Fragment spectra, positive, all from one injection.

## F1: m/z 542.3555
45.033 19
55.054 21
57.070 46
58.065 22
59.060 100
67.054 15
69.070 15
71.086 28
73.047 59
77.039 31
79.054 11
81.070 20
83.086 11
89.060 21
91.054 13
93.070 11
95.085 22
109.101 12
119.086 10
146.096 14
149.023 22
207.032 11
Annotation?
Fragments with one fitting formula: 119.086 C9H11+, 109.101 C8H13+, 95.085 C7H11+, 93.070 C7H9+, 91.054 C7H7+, 89.060 C4H9O2+, 83.086 C6H11+, 81.070 C6H9+, 79.054 C6H7+, 77.039 C6H5+, 71.086 C5H11+, 69.070 C5H9+, 67.054 C5H7+, 59.060 C2H7N2+, 58.065 C3H8N+, 57.070 C4H9+, 55.054 C4H7+, 45.033 C2H5O+. Often a marker: 89.060 (polyethylene glycol unit); isomers are possible. tR 13.8 min.

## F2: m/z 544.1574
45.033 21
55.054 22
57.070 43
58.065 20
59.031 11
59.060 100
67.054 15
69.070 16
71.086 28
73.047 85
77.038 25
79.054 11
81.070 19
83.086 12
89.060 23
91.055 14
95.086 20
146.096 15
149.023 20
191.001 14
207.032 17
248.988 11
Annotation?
Fragments with one fitting formula: 95.086 C7H11+, 91.055 C7H7+, 89.060 C4H9O2+, 83.086 C6H11+, 81.070 C6H9+, 79.054 C6H7+, 77.038 C6H5+, 71.086 C5H11+, 69.070 C5H9+, 67.054 C5H7+, 59.060 C2H7N2+, 58.065 C3H8N+, 57.070 C4H9+, 55.054 C4H7+, 45.033 C2H5O+. Often a marker: 89.060 (polyethylene glycol unit); isomers are possible. tR 13.8 min.

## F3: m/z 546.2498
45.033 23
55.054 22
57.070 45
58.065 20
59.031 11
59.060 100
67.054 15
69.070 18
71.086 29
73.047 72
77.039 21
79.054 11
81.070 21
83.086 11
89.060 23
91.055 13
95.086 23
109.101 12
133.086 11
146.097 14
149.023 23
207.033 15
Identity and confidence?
Fragments with one fitting formula: 133.086 C6H13O3+, 109.101 C8H13+, 95.086 C7H11+, 91.055 C7H7+, 89.060 C4H9O2+, 83.086 C6H11+, 81.070 C6H9+, 79.054 C6H7+, 77.039 C6H5+, 71.086 C5H11+, 69.070 C5H9+, 67.054 C5H7+, 59.060 C2H7N2+, 58.065 C3H8N+, 57.070 C4H9+, 55.054 C4H7+, 45.033 C2H5O+. Often a marker: 89.060 (polyethylene glycol unit); isomers are possible. tR 13.8 min.

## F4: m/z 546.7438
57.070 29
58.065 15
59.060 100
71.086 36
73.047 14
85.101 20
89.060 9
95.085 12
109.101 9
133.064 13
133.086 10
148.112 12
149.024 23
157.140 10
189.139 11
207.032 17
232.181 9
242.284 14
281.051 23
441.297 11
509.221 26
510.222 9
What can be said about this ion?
Fragments with one fitting formula: 148.112 C10H14N+, 133.086 C6H13O3+, 109.101 C8H13+, 95.085 C7H11+, 89.060 C4H9O2+, 85.101 C6H13+, 71.086 C5H11+, 59.060 C2H7N2+, 58.065 C3H8N+, 57.070 C4H9+. tR 13.8 min.

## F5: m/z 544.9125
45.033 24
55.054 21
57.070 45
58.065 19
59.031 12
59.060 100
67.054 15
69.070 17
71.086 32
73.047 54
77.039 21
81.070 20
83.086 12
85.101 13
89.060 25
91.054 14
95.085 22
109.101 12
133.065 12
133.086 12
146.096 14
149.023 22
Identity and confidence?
Fragments with one fitting formula: 133.086 C6H13O3+, 109.101 C8H13+, 95.085 C7H11+, 91.054 C7H7+, 89.060 C4H9O2+, 85.101 C6H13+, 83.086 C6H11+, 81.070 C6H9+, 77.039 C6H5+, 71.086 C5H11+, 69.070 C5H9+, 67.054 C5H7+, 59.060 C2H7N2+, 58.065 C3H8N+, 57.070 C4H9+, 55.054 C4H7+, 45.033 C2H5O+. Often a marker: 89.060 (polyethylene glycol unit); isomers are possible. tR 13.8 min.

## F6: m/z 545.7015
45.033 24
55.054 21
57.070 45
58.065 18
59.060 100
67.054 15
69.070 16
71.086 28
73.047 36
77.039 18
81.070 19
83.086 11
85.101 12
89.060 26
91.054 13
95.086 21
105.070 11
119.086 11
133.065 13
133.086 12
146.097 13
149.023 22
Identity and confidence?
Fragments with one fitting formula: 133.086 C6H13O3+, 119.086 C9H11+, 105.070 C8H9+, 95.086 C7H11+, 91.054 C7H7+, 89.060 C4H9O2+, 85.101 C6H13+, 83.086 C6H11+, 81.070 C6H9+, 77.039 C6H5+, 71.086 C5H11+, 69.070 C5H9+, 67.054 C5H7+, 59.060 C2H7N2+, 58.065 C3H8N+, 57.070 C4H9+, 55.054 C4H7+, 45.033 C2H5O+. Often a marker: 89.060 (polyethylene glycol unit); isomers are possible. tR 13.8 min.

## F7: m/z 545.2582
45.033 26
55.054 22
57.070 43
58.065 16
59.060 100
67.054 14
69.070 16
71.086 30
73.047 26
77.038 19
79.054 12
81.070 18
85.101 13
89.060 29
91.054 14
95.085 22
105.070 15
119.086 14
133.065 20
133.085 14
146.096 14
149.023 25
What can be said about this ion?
Fragments with one fitting formula: 119.086 C9H11+, 105.070 C8H9+, 95.085 C7H11+, 91.054 C7H7+, 89.060 C4H9O2+, 85.101 C6H13+, 81.070 C6H9+, 79.054 C6H7+, 77.038 C6H5+, 71.086 C5H11+, 69.070 C5H9+, 67.054 C5H7+, 59.060 C2H7N2+, 58.065 C3H8N+, 57.070 C4H9+, 55.054 C4H7+, 45.033 C2H5O+. Often a marker: 89.060 (polyethylene glycol unit); isomers are possible. tR 13.9 min.

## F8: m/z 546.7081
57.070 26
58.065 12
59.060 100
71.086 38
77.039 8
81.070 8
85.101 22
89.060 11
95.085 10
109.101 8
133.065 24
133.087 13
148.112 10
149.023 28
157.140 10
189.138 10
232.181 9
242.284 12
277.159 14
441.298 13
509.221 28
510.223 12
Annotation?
Fragments with one fitting formula: 148.112 C10H14N+, 109.101 C8H13+, 95.085 C7H11+, 89.060 C4H9O2+, 85.101 C6H13+, 81.070 C6H9+, 77.039 C6H5+, 71.086 C5H11+, 59.060 C2H7N2+, 58.065 C3H8N+, 57.070 C4H9+. tR 13.9 min.

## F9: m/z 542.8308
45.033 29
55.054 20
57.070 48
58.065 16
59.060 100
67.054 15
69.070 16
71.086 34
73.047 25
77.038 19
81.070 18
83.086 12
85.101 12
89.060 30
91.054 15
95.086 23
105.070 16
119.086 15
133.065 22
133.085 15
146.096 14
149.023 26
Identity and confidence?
Fragments with one fitting formula: 119.086 C9H11+, 105.070 C8H9+, 95.086 C7H11+, 91.054 C7H7+, 89.060 C4H9O2+, 85.101 C6H13+, 83.086 C6H11+, 81.070 C6H9+, 77.038 C6H5+, 71.086 C5H11+, 69.070 C5H9+, 67.054 C5H7+, 59.060 C2H7N2+, 58.065 C3H8N+, 57.070 C4H9+, 55.054 C4H7+, 45.033 C2H5O+. Often a marker: 91.054 (benzyl or tropylium), 89.060 (polyethylene glycol unit); isomers are possible. tR 13.9 min.

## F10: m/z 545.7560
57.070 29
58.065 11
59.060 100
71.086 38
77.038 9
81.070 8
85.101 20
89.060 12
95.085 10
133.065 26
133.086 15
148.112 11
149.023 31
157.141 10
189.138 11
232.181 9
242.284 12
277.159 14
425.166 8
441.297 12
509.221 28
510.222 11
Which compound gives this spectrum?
Fragments with one fitting formula: 148.112 C10H14N+, 133.086 C6H13O3+, 95.085 C7H11+, 89.060 C4H9O2+, 85.101 C6H13+, 81.070 C6H9+, 77.038 C6H5+, 71.086 C5H11+, 59.060 C2H7N2+, 58.065 C3H8N+, 57.070 C4H9+. Often a marker: 133.086 (polyethylene glycol unit); isomers are possible. tR 13.9 min.

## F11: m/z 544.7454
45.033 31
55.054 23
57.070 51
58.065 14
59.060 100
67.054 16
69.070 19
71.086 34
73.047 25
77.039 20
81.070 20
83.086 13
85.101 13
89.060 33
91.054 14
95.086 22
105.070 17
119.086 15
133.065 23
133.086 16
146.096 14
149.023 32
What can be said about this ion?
Fragments with one fitting formula: 133.086 C6H13O3+, 119.086 C9H11+, 105.070 C8H9+, 95.086 C7H11+, 91.054 C7H7+, 89.060 C4H9O2+, 85.101 C6H13+, 83.086 C6H11+, 81.070 C6H9+, 77.039 C6H5+, 71.086 C5H11+, 69.070 C5H9+, 67.054 C5H7+, 59.060 C2H7N2+, 58.065 C3H8N+, 57.070 C4H9+, 55.054 C4H7+, 45.033 C2H5O+. Often a marker: 133.086 (polyethylene glycol unit), 89.060 (polyethylene glycol unit); isomers are possible. tR 13.9 min.

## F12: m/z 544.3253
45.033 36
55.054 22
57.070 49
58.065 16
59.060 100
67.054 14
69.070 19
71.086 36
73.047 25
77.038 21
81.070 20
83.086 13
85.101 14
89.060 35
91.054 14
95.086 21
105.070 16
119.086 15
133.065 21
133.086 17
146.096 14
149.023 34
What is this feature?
Fragments with one fitting formula: 133.086 C6H13O3+, 119.086 C9H11+, 105.070 C8H9+, 95.086 C7H11+, 91.054 C7H7+, 89.060 C4H9O2+, 85.101 C6H13+, 83.086 C6H11+, 81.070 C6H9+, 77.038 C6H5+, 71.086 C5H11+, 69.070 C5H9+, 67.054 C5H7+, 59.060 C2H7N2+, 58.065 C3H8N+, 57.070 C4H9+, 55.054 C4H7+, 45.033 C2H5O+. Often a marker: 133.086 (polyethylene glycol unit), 89.060 (polyethylene glycol unit); isomers are possible. tR 13.9 min.

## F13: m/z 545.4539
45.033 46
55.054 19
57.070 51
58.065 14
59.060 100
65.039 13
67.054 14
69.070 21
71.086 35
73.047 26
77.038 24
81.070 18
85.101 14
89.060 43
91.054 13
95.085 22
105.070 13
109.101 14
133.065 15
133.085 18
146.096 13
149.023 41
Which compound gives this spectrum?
Fragments with one fitting formula: 109.101 C8H13+, 105.070 C8H9+, 95.085 C7H11+, 91.054 C7H7+, 89.060 C4H9O2+, 85.101 C6H13+, 81.070 C6H9+, 77.038 C6H5+, 71.086 C5H11+, 69.070 C5H9+, 67.054 C5H7+, 65.039 C5H5+, 59.060 C2H7N2+, 58.065 C3H8N+, 57.070 C4H9+, 55.054 C4H7+, 45.033 C2H5O+. Often a marker: 89.060 (polyethylene glycol unit); isomers are possible. tR 13.9 min.

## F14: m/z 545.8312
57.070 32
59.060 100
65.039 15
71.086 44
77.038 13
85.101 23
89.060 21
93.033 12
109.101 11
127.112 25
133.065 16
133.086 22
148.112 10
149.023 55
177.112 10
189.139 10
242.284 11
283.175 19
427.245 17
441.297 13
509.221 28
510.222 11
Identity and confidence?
Fragments with one fitting formula: 148.112 C10H14N+, 133.086 C6H13O3+, 127.112 C8H15O+, 109.101 C8H13+, 93.033 C6H5O+, 89.060 C4H9O2+, 85.101 C6H13+, 77.038 C6H5+, 71.086 C5H11+, 65.039 C5H5+, 59.060 C2H7N2+, 57.070 C4H9+. Often a marker: 133.086 (polyethylene glycol unit), 89.060 (polyethylene glycol unit); isomers are possible. tR 13.9 min.

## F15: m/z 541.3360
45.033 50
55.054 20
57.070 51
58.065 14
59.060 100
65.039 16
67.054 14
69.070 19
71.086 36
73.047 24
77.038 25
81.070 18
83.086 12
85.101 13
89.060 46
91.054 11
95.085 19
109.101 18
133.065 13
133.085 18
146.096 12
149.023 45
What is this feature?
Fragments with one fitting formula: 109.101 C8H13+, 95.085 C7H11+, 91.054 C7H7+, 89.060 C4H9O2+, 85.101 C6H13+, 83.086 C6H11+, 81.070 C6H9+, 77.038 C6H5+, 71.086 C5H11+, 69.070 C5H9+, 67.054 C5H7+, 65.039 C5H5+, 59.060 C2H7N2+, 58.065 C3H8N+, 57.070 C4H9+, 55.054 C4H7+, 45.033 C2H5O+. Often a marker: 89.060 (polyethylene glycol unit); isomers are possible. tR 13.9 min.

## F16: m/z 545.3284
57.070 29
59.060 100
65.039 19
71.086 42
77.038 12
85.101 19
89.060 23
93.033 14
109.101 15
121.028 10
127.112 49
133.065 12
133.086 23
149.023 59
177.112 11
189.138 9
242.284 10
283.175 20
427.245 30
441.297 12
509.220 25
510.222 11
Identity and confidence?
Tentative composition C26H50NaO10+. This spectrum alone may not be enough to confirm it. tR 14.0 min.
Chance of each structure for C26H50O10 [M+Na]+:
CCCCCCCCCCCC(=O)OCCOCCOCCOCCOCCOCCOCC(=O)O, p=40%
none of these, p=60%
Fragment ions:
57.070 C4H9+
65.039 C5H5+
71.086 C5H11+
77.038 C6H5+
85.101 C6H13+
89.060 C4H9O2+
93.033 C6H5O+
109.101 C8H13+
121.028 C7H5O2+
127.112 C8H15O+
133.065 C9H9O+
133.086 C6H13O3+
149.023 C8H5O3+
177.112 C8H17O4+
283.175 C12H27O7+

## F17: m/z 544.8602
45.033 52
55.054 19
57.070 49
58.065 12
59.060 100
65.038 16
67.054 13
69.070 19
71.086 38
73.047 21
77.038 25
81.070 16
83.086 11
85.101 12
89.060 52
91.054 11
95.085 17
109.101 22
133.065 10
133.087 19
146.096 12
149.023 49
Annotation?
Fragments with one fitting formula: 133.065 C9H9O+, 109.101 C8H13+, 95.085 C7H11+, 91.054 C7H7+, 89.060 C4H9O2+, 85.101 C6H13+, 83.086 C6H11+, 81.070 C6H9+, 77.038 C6H5+, 71.086 C5H11+, 69.070 C5H9+, 67.054 C5H7+, 65.038 C5H5+, 59.060 C2H7N2+, 58.065 C3H8N+, 57.070 C4H9+, 55.054 C4H7+, 45.033 C2H5O+. Often a marker: 89.060 (polyethylene glycol unit); isomers are possible. tR 14.0 min.

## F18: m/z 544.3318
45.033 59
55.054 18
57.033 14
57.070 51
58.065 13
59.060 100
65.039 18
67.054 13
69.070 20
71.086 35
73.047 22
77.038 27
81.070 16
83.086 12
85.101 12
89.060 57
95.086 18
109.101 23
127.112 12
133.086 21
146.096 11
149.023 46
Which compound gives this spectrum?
Tentative composition C24H50NO12+. This spectrum alone may not be enough to confirm it. tR 14.0 min.
Fragment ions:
45.033 C2H5O+
55.054 C4H7+
57.033 C3H5O+
57.070 C4H9+
65.039 C5H5+
67.054 C5H7+
69.070 C5H9+
71.086 C5H11+
77.038 C6H5+
81.070 C6H9+
83.086 C6H11+
85.101 C6H13+
89.060 C4H9O2+
95.086 C7H11+
109.101 C8H13+
127.112 C8H15O+
133.086 C6H13O3+
149.023 C8H5O3+

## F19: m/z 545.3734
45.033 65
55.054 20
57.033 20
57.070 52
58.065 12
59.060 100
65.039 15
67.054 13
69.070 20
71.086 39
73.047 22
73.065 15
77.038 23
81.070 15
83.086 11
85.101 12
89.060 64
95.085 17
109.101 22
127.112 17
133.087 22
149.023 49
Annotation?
Fragments with one fitting formula: 127.112 C8H15O+, 109.101 C8H13+, 95.085 C7H11+, 89.060 C4H9O2+, 85.101 C6H13+, 83.086 C6H11+, 81.070 C6H9+, 77.038 C6H5+, 73.065 C4H9O+, 71.086 C5H11+, 69.070 C5H9+, 67.054 C5H7+, 65.039 C5H5+, 59.060 C2H7N2+, 58.065 C3H8N+, 57.070 C4H9+, 57.033 C3H5O+, 55.054 C4H7+, 45.033 C2H5O+. Often a marker: 89.060 (polyethylene glycol unit); isomers are possible. tR 14.0 min.

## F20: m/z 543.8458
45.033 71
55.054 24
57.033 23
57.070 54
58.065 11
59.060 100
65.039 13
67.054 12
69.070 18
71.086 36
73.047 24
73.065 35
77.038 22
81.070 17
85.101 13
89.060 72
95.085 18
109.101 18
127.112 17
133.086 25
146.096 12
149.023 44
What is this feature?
Fragments with one fitting formula: 133.086 C6H13O3+, 127.112 C8H15O+, 109.101 C8H13+, 95.085 C7H11+, 89.060 C4H9O2+, 85.101 C6H13+, 81.070 C6H9+, 77.038 C6H5+, 73.065 C4H9O+, 71.086 C5H11+, 69.070 C5H9+, 67.054 C5H7+, 65.039 C5H5+, 59.060 C2H7N2+, 58.065 C3H8N+, 57.070 C4H9+, 57.033 C3H5O+, 55.054 C4H7+, 45.033 C2H5O+. Often a marker: 133.086 (polyethylene glycol unit), 89.060 (polyethylene glycol unit); isomers are possible. tR 14.0 min.

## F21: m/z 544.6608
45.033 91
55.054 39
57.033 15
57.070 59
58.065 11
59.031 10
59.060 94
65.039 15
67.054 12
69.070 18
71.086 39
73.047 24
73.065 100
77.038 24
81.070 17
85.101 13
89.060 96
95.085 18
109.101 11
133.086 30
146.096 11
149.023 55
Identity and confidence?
Fragments with one fitting formula: 133.086 C6H13O3+, 109.101 C8H13+, 95.085 C7H11+, 89.060 C4H9O2+, 85.101 C6H13+, 81.070 C6H9+, 77.038 C6H5+, 73.065 C4H9O+, 71.086 C5H11+, 69.070 C5H9+, 67.054 C5H7+, 65.039 C5H5+, 59.060 C2H7N2+, 58.065 C3H8N+, 57.070 C4H9+, 57.033 C3H5O+, 55.054 C4H7+, 45.033 C2H5O+. Often a marker: 133.086 (polyethylene glycol unit), 89.060 (polyethylene glycol unit); isomers are possible. tR 14.0 min.

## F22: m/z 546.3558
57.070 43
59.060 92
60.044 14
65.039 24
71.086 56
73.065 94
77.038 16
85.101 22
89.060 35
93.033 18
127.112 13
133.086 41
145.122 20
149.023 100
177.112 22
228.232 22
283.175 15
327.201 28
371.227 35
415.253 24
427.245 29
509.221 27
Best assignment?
Fragments with one fitting formula: 145.122 C8H17O2+, 133.086 C6H13O3+, 127.112 C8H15O+, 93.033 C6H5O+, 89.060 C4H9O2+, 85.101 C6H13+, 77.038 C6H5+, 73.065 C4H9O+, 71.086 C5H11+, 65.039 C5H5+, 60.044 C2H6NO+, 59.060 C2H7N2+, 57.070 C4H9+. Often a marker: 133.086 (polyethylene glycol unit), 89.060 (polyethylene glycol unit); isomers are possible. tR 14.0 min.

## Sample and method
Study organism: Water
Material: drinking water passive sampler extract
Method: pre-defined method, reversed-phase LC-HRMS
